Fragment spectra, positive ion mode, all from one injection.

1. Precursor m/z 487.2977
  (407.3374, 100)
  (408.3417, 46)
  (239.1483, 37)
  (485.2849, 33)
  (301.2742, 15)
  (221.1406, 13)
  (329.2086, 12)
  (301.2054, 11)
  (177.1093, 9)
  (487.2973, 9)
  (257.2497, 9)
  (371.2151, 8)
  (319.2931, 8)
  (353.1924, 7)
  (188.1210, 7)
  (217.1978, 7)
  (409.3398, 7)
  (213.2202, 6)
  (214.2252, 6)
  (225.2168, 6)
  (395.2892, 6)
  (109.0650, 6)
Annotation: [M+H]+ of C22H46O9S; a weak lead is C12-alkyl-5-ethoxy-sulfate, CCCCCCCCCCCCOCCOCCOCCOCCOCCOS(=O)(=O)O or something close to it. Class: Organic sulfuric acids and derivatives. A better scan would help confirm this. Observed at 6.5 min.
Assigned peaks: 407.3374 C22H47O6+ loss of SO3; 301.2742 C18H37O3+ loss of C4H10O6S; 239.1483 C10H23O6+; 217.1978 C13H29S+; 213.2202 C14H29O+; 177.1093 C8H17O4+; 109.0650 C7H9O+
Chance of each structure for C22H46O9S [M+H]+: C12-alkyl-5-ethoxy-sulfate, CCCCCCCCCCCCOCCOCCOCCOCCOCCOS(=O)(=O)O, p=0.64; something else, p=0.36

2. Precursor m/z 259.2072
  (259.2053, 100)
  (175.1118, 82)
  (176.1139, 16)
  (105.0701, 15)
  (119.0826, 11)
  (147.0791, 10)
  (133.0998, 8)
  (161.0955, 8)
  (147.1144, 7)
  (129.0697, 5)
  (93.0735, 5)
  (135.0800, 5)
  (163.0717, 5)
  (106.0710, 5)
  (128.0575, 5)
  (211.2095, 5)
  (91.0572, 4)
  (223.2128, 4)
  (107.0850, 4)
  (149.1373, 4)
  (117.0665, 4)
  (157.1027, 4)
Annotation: Tentatively Tonalide, CC(=O)c1cc2c(cc1C)C(C)(C)C(C)CC2(C)C (C18H26O, [M+H]+). Class: Tetralins. Observed at 6.9 min.
Assigned peaks: 259.2053 C18H27O+ (precursor); 175.1118 C12H15O+ loss of C6H12; 161.0955 C11H13O+ loss of C7H14; 147.1144 C11H15+ loss of C7H12O; 147.0791 C10H11O+ loss of C8H16; 135.0800 C9H11O+ loss of C9H16; 133.0998 C10H13+ loss of C8H14O; 129.0697 C10H9+ loss of C8H18O; 107.0850 C8H11+ loss of C10H16O; 105.0701 C8H9+ loss of C10H18O
Chance of each structure for C18H26O [M+H]+: Tonalide, CC(=O)c1cc2c(cc1C)C(C)(C)C(C)CC2(C)C, p=0.57; traseolide, CC(=O)c1cc2c(cc1C)C(C)(C)C(C)C2C(C)C, p=0.06; something else, p=0.37

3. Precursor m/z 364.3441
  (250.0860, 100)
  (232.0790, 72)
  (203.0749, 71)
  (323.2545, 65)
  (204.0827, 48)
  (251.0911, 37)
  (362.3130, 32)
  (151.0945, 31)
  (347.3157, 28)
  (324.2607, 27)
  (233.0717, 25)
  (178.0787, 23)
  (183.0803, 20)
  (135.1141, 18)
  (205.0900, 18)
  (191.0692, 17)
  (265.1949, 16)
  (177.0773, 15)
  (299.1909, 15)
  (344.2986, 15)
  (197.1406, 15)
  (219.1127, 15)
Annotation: Best ion formula, uncertain: C20H46NO4+. A better scan would help confirm this. Much of the strong signal is not assigned to this ion. Observed at 7.3 min.

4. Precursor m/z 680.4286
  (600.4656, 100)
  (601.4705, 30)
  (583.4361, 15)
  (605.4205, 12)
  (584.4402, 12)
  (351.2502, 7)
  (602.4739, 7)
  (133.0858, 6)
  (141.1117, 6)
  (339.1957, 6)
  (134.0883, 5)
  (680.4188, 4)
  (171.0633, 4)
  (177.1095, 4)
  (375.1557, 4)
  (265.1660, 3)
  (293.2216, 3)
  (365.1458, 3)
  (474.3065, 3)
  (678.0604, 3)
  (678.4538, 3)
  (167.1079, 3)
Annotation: Best ion formula, uncertain: C30H66NO13S+. Another ion of the same compound would help confirm this. Observed at 6.6 min.

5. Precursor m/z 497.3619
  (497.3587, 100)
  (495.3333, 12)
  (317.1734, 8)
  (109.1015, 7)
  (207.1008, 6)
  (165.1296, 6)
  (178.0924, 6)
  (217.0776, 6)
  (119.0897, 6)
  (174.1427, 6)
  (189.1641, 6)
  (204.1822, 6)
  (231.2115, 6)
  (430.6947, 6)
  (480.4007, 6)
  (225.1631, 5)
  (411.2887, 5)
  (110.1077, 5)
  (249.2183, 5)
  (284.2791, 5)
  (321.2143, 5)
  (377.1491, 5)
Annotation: Best ion formula, uncertain: C32H49O4+. This spectrum alone may not be enough to confirm it. Observed at 7.0 min.

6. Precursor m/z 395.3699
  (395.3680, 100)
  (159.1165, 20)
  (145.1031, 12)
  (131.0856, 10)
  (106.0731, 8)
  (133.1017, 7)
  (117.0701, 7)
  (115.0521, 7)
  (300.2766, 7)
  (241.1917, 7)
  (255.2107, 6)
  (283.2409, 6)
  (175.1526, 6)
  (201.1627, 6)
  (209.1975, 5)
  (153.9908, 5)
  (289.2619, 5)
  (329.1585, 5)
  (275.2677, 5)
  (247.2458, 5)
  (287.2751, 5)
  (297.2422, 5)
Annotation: Best ion formula, uncertain: C29H47+. A better scan would help confirm this. Observed at 7.2 min.

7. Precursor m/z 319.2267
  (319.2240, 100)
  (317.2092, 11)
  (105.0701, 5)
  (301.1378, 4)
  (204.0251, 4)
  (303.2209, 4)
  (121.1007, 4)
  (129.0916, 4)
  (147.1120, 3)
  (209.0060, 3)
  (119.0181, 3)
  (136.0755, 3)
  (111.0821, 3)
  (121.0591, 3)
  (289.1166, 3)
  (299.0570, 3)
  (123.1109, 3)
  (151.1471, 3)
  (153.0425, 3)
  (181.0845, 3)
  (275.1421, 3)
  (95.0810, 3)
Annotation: Best ion formula, uncertain: C20H31O3+. Observed at 6.3 min.

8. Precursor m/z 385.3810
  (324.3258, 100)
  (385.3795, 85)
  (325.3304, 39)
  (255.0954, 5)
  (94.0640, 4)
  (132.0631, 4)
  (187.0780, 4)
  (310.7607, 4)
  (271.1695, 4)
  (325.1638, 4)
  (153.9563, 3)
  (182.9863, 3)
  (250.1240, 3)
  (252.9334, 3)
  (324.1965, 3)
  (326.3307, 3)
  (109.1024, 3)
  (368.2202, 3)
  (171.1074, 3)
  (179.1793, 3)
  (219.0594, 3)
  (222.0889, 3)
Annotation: Best ion formula, uncertain: C23H49N2O2+. Observed at 6.3 min.
Assigned peaks: 385.3795 C23H49N2O2+ (precursor); 324.3258 C21H42NO+ loss of C2H7NO
Chance of each structure for C23H48N2O2 [M+H]+: N,N-dimethyl-3-(octadecanoylamino)propan-1-amine oxide, CCCCCCCCCCCCCCCCCC(=O)NCCC[N+](C)(C)[O-], p=0.49; something else, p=0.51

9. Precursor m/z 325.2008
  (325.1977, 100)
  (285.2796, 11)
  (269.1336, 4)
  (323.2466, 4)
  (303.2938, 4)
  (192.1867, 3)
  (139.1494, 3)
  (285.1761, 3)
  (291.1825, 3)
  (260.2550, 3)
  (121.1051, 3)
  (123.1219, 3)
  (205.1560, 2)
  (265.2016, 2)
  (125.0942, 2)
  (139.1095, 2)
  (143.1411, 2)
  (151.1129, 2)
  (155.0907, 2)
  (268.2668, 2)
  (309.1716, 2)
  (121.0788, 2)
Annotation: Best ion formula, uncertain: C16H30NaO5+. Another ion of the same compound would help confirm this. Observed at 6.7 min.

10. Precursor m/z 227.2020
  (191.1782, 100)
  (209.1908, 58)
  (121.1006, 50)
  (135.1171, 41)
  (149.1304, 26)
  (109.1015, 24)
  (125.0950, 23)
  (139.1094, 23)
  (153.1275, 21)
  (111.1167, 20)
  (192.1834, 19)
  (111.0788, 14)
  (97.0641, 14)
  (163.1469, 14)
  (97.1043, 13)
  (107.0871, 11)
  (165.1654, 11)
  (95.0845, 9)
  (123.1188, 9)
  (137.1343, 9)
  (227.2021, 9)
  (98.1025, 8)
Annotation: [M+H]+ of C14H26O2; a weak lead is delta-Tetradecalactone, CCCCCCCCCC1CCCC(=O)O1 or something close to it. Observed at 6.5 min.
Assigned peaks: 209.1908 C14H25O+ loss of H2O; 191.1782 C14H23+ loss of 2 H2O; 163.1469 C12H19+ loss of C2H8O2; 153.1275 C10H17O+ loss of C4H10O; 149.1304 C11H17+ loss of C3H10O2; 139.1094 C9H15O+ loss of C5H12O; 125.0950 C8H13O+ loss of C6H14O; 121.1006 C9H13+ loss of C5H14O2; 111.1167 C8H15+ loss of C6H12O2; 111.0788 C7H11O+ loss of C7H16O; 109.1015 C8H13+ loss of C6H14O2; 97.0641 C6H9O+ loss of C8H18O; 95.0845 C7H11+ loss of C7H16O2
Chance of each structure for C14H26O2 [M+H]+: delta-Tetradecalactone, CCCCCCCCCC1CCCC(=O)O1, p=0.36; gamma-Tetradecalactone, CCCCCCCCCCC1CCC(=O)O1, p=0.07; 8-heptyloxocan-2-one, CCCCCCCC1CCCCCC(=O)O1, p=0.04; something else, p=0.53

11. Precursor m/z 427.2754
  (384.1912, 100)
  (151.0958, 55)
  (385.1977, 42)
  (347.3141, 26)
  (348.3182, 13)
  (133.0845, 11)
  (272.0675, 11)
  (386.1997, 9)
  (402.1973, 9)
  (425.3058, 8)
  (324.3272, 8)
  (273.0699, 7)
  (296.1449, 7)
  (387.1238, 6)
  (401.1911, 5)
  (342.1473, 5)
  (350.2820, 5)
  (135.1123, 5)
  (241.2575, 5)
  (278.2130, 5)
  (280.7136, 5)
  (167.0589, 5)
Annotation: The ion is C20H43O7S+. A better scan would help confirm this. Much of the strong signal is not assigned to this ion. Observed at 7.3 min.

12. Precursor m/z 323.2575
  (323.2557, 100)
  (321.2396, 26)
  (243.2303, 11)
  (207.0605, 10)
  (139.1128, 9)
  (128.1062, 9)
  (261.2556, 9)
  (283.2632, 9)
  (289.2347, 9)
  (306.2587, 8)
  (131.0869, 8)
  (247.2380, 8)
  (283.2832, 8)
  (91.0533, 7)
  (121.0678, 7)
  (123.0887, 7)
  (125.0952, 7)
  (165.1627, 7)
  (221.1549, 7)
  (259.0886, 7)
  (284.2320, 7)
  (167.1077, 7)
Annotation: Best ion formula, uncertain: C20H35O3+. Observed at 7.2 min.

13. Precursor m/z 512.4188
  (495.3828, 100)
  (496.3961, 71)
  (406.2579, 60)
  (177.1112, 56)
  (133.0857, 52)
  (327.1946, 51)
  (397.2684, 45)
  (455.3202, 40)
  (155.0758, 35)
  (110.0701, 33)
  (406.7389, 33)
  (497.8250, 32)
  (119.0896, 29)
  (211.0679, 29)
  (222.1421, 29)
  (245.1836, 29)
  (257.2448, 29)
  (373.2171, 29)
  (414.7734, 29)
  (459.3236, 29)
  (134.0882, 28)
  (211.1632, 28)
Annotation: Best ion formula, uncertain: C26H58NO8+. A better scan would help confirm this. Observed at 6.6 min.

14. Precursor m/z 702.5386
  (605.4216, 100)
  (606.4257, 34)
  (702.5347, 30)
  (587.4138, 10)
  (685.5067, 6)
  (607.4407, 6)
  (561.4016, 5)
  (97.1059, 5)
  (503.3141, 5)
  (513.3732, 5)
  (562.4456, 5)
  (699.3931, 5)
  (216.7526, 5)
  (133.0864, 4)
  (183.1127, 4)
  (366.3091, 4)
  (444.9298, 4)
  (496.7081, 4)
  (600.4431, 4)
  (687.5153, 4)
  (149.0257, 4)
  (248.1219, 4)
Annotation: Best ion formula, uncertain: C35H76NO12+. A better scan would help confirm this. Much of the strong signal is not assigned to this ion. Observed at 6.6 min.

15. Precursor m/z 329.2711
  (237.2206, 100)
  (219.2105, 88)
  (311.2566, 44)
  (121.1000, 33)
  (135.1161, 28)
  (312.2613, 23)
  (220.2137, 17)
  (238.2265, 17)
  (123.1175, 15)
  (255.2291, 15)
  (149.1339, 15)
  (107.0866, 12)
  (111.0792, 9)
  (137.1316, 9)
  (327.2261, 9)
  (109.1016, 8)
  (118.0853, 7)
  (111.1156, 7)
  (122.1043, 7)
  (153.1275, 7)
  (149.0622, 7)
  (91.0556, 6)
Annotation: Probably MG 16:1, C19H36O4, as [M+H]+. Observed at 6.7 min.
Assigned peaks: 311.2566 C19H35O3+ loss of H2O; 255.2291 C16H31O2+ loss of C3H6O2; 237.2206 C16H29O+ loss of C3H8O3; 219.2105 C16H27+ loss of C3H10O4; 153.1275 C10H17O+ loss of C9H20O3; 137.1316 C10H17+ loss of C9H20O4; 135.1161 C10H15+ loss of C9H22O4; 123.1175 C9H15+; 121.1000 C9H13+; 111.1156 C8H15+; 111.0792 C7H11O+; 109.1016 C8H13+; 107.0866 C8H11+; 91.0556 C7H7+

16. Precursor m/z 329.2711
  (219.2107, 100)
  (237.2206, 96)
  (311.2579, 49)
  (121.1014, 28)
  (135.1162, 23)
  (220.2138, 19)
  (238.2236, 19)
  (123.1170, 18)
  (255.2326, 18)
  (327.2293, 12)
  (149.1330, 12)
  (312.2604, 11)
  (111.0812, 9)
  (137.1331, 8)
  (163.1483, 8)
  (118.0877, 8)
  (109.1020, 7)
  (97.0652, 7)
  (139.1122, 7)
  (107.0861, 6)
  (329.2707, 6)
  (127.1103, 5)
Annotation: Probably MG 16:1, C19H36O4, as [M+H]+. Observed at 6.8 min.
Assigned peaks: 329.2707 C19H37O4+ (precursor); 311.2579 C19H35O3+ loss of H2O; 255.2326 C16H31O2+ loss of C3H6O2; 237.2206 C16H29O+ loss of C3H8O3; 219.2107 C16H27+ loss of C3H10O4; 163.1483 C12H19+ loss of C7H18O4; 149.1330 C11H17+ loss of C8H20O4; 139.1122 C9H15O+ loss of C10H22O3; 137.1331 C10H17+ loss of C9H20O4; 135.1162 C10H15+ loss of C9H22O4; 127.1103 C8H15O+; 123.1170 C9H15+; 121.1014 C9H13+; 111.0812 C7H11O+; 109.1020 C8H13+; 107.0861 C8H11+; 97.0652 C6H9O+

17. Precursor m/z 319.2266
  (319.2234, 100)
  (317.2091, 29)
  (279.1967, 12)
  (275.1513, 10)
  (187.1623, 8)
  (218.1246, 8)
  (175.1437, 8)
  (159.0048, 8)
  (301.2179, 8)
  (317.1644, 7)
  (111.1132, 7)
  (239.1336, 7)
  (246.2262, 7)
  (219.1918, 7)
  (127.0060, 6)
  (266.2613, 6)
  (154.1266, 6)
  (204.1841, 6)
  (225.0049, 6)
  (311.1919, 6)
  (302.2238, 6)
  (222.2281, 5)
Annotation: Best ion formula, uncertain: C18H32NaO3+. Another ion of the same compound would help confirm this. Observed at 6.2 min.

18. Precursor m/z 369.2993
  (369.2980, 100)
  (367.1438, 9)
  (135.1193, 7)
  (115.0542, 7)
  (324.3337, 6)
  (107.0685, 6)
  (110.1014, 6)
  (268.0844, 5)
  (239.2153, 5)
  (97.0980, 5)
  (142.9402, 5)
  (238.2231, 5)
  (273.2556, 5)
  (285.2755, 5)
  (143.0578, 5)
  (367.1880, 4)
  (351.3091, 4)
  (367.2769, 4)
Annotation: Best ion formula, uncertain: C22H41O4+. A better scan would help confirm this. Observed at 7.4 min.

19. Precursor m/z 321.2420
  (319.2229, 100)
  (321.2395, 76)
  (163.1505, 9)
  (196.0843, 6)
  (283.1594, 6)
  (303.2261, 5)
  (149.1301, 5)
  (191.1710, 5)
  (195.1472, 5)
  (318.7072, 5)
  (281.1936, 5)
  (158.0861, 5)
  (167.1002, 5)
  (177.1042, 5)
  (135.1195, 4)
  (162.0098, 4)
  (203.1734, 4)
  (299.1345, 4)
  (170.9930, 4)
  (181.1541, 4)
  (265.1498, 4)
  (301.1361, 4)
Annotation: Best ion formula, uncertain: C20H33O3+. A better scan would help confirm this. Observed at 6.5 min.

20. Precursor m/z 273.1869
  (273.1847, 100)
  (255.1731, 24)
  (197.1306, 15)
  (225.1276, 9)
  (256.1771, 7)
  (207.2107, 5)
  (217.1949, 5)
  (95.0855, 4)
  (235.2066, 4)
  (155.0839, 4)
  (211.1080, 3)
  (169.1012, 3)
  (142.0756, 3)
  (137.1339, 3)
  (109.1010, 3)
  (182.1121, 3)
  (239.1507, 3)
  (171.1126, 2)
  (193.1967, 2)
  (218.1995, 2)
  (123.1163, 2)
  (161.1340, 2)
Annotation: [M+H]+ of C18H24O2; probably Galaxolidone, CC1COC(=O)c2cc3c(cc21)C(C)(C)C(C)C3(C)C or a near isomer. Observed at 6.2 min.
Assigned peaks: 273.1847 C18H25O2+ (precursor); 255.1731 C18H23O+ loss of H2O; 225.1276 C16H17O+ loss of C2H8O; 217.1949 C16H25+ loss of C2O2; 211.1080 C15H15O+ loss of C3H10O; 197.1306 C15H17+ loss of C3H8O2; 169.1012 C13H13+ loss of C5H12O2; 155.0839 C12H11+ loss of C6H14O2; 123.1163 C9H15+ loss of C9H10O2; 109.1010 C8H13+ loss of C10H12O2; 95.0855 C7H11+ loss of C11H14O2
Chance of each structure for C18H24O2 [M+H]+: Galaxolidone, CC1COC(=O)c2cc3c(cc21)C(C)(C)C(C)C3(C)C, p=0.43; something else, p=0.57

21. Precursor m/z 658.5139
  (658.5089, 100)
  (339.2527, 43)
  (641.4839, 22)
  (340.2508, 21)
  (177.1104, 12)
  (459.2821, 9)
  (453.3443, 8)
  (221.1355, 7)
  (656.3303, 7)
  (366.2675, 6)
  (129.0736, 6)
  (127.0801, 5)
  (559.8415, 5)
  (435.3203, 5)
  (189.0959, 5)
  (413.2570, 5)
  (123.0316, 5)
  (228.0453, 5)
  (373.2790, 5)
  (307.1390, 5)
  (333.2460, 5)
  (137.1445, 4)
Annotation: Ion C33H72NO11+, likely [M+NH4]+ of C33H68O11; structure open. Class: Organooxygen compounds. A better scan would help confirm this. Observed at 6.7 min.
Assigned peaks: 658.5089 C33H72NO11+ (precursor); 641.4839 C33H69O11+ loss of NH3; 459.2821 C20H43O11+ loss of C13H29N; 453.3443 C23H49O8+; 339.2527 C20H35O4+; 307.1390 C13H23O8+; 221.1355 C10H21O5+; 177.1104 C8H17O4+
Chance of each structure for C33H68O11 [M+NH4]+: C13-Alcohol-10-ethoxylate, CCCCCCCCCCCCCOCCOCCOCCOCCOCCOCCOCCOCCOCCOCCO, p=0.33; CC(C)CCCCCCCCCCOCCOCCOCCOCCOCCOCCOCCOCCOCCOCCO, p=0.09; something else, p=0.58

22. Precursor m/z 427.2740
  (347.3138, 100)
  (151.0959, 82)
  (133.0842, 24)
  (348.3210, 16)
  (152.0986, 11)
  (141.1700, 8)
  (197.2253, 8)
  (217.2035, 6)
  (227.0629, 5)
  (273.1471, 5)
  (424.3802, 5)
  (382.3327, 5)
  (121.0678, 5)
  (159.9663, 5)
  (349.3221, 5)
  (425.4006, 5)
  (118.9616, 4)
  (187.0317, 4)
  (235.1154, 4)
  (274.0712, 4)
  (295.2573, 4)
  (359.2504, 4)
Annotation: [M+H]+ of C20H42O7S; a weak lead is 2-[2-(2-tetradecoxyethoxy)ethoxy]ethyl hydrogen sulfate, CCCCCCCCCCCCCCOCCOCCOCCOS(=O)(=O)O or something close to it. Class: Organic sulfuric acids and derivatives. Observed at 7.3 min.
Assigned peaks: 347.3138 C20H43O4+ loss of SO3; 235.1154 C10H19O6+ loss of C10H24OS; 197.2253 C14H29+; 151.0959 C6H15O4+; 133.0842 C6H13O3+; 121.0678 C5H13OS+
Chance of each structure for C20H42O7S [M+H]+: 2-[2-(2-tetradecoxyethoxy)ethoxy]ethyl hydrogen sulfate, CCCCCCCCCCCCCCOCCOCCOCCOS(=O)(=O)O, p=0.59; something else, p=0.41

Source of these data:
Organism: Homo sapiens
Mass spectrometer: maXis
Material: skin swab
Project: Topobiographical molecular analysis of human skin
